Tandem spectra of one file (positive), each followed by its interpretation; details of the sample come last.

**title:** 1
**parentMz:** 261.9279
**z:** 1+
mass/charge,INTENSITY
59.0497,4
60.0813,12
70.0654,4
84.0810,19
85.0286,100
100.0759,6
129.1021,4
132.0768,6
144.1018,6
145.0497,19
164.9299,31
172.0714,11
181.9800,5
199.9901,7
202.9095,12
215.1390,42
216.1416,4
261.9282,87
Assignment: Reads as inorganic or metal-containing ion. A better scan would help confirm this. tR 0.2 min.

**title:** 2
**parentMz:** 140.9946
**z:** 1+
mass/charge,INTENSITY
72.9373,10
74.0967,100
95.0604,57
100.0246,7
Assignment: Composition C2H6O5P+; not identified further. A better scan would help confirm this. Some main peaks are unassigned, so the spectrum may be mixed. tR 0.2 min.

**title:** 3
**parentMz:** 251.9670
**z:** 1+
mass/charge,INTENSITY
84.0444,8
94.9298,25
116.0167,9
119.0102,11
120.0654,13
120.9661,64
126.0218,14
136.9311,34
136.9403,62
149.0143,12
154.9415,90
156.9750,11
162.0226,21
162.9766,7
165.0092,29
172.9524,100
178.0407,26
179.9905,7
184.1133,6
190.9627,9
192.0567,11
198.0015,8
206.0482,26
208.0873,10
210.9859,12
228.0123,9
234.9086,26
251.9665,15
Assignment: No confident formula. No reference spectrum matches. tR 0.3 min.

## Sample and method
Organism: Mus musculus
MS platform: Q Exactive
Study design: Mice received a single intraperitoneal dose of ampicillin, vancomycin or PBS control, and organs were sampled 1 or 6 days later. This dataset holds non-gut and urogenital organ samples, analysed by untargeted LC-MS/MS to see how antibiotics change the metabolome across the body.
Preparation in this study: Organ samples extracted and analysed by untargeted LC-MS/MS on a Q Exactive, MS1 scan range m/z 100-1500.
Sex: female
Material: brain
Dataset: ABX 3D Mouse Plates 22-28
Keywords: 3DMouse
